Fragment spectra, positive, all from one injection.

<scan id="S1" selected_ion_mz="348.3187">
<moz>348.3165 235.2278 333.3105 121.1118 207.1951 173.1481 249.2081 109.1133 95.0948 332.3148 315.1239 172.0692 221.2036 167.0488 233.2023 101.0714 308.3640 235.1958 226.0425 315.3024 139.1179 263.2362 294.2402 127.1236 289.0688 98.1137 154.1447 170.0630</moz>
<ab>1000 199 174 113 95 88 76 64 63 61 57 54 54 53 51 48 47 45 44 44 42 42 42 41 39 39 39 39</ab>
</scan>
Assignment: Low-mass fragments fit 127.1236 C7H15N2+, 101.0714 C4H9N2O+. Formula: undetermined. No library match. It comes off at 714 s.

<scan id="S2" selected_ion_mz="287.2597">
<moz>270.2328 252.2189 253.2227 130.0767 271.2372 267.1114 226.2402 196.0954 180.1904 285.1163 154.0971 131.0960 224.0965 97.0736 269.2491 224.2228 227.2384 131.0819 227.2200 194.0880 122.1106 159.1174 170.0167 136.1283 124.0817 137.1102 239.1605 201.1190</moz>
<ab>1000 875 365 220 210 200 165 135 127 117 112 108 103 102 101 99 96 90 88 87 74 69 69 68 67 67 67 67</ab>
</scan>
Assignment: Losses from the precursor: NH3 to 270.2328, H2O to 269.2491. Formula: undetermined. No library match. It comes off at 569 s.

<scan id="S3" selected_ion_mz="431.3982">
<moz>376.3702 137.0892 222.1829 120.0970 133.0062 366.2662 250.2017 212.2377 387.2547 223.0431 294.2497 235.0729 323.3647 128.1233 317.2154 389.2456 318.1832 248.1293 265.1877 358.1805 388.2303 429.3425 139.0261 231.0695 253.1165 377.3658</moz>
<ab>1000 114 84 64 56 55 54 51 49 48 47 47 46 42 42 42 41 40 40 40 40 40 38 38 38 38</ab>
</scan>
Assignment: Formula candidates: C28H51N2O+, score 0.23. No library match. It comes off at 758 s.

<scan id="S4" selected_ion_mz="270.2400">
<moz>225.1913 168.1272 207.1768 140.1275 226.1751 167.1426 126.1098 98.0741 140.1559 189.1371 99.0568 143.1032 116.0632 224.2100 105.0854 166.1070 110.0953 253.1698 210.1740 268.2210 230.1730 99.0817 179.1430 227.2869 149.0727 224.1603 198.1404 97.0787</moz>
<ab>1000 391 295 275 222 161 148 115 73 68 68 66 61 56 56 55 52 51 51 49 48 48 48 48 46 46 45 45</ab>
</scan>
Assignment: Tentative composition C16H32NO2+. This scan alone may not settle the call. Much of the strong signal is not assigned to this ion. It comes off at 759 s.

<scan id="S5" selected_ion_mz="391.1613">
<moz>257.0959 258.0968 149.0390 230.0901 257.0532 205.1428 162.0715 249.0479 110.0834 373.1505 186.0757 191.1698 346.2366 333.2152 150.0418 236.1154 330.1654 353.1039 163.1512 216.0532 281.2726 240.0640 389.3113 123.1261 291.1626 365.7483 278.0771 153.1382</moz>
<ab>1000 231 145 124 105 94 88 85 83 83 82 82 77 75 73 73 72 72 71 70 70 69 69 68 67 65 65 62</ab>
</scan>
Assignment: Tentative composition C18H23N4O6+. Confidence 0.67. It comes off at 789 s.
Peak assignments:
373.1505 = C18H21N4O5+ loss of H2O
278.0771 = C12H12N3O5+
249.0479 = C11H9N2O5+
186.0757 = C8H12NO4+
153.1382 = C9H17N2+

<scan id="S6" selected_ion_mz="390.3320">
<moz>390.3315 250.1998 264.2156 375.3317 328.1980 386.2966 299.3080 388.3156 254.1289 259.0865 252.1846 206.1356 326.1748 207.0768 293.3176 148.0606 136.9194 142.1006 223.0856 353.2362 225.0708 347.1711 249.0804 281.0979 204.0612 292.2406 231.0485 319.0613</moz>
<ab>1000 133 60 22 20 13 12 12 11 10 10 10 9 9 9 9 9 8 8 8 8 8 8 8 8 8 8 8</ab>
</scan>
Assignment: Formula candidates: C20H44N3O4+, score 0.09. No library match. It comes off at 683 s.

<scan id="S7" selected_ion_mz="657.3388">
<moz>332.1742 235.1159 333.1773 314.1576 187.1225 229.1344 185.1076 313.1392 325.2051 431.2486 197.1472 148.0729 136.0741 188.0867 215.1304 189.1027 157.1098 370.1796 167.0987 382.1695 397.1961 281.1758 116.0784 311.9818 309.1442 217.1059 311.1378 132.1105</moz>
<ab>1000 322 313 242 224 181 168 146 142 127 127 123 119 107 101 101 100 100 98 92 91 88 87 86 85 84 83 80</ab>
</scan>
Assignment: Formula: undetermined. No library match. It comes off at 570 s.

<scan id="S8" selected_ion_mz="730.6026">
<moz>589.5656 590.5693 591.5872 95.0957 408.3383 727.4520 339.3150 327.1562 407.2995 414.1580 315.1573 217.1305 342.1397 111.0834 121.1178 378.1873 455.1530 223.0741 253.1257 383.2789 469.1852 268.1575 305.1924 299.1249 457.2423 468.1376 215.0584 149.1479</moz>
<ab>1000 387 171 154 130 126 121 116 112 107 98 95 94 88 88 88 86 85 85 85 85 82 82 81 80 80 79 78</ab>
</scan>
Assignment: Formula candidates: C45H80NO6+, score 0.22. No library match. It comes off at 646 s.

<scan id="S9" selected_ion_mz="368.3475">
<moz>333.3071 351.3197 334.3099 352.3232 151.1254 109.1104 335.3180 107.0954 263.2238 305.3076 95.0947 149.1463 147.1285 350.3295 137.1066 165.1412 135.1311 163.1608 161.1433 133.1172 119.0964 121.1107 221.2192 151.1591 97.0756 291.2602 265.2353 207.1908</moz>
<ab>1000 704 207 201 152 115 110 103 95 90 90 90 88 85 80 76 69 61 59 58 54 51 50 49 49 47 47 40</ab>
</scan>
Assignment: Losses from the precursor: NH3 to 351.3197, H2O + NH3 to 333.3071. Formula: undetermined. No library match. It comes off at 682 s.

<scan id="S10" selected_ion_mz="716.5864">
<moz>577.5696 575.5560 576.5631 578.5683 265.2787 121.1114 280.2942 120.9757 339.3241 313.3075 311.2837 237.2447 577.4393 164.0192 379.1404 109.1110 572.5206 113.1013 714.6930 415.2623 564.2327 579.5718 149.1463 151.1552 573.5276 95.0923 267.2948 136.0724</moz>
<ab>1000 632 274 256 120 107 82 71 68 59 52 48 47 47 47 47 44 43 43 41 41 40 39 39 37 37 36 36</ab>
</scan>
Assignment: Formula candidates: C44H78NO6+, score 0.12. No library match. It comes off at 1165 s.

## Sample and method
Study organism: Colostethus panamansis
Instrument: maXis
Extract: ethyl acetate
Medium: R2A broth
Setting: dorsal skin
Dataset: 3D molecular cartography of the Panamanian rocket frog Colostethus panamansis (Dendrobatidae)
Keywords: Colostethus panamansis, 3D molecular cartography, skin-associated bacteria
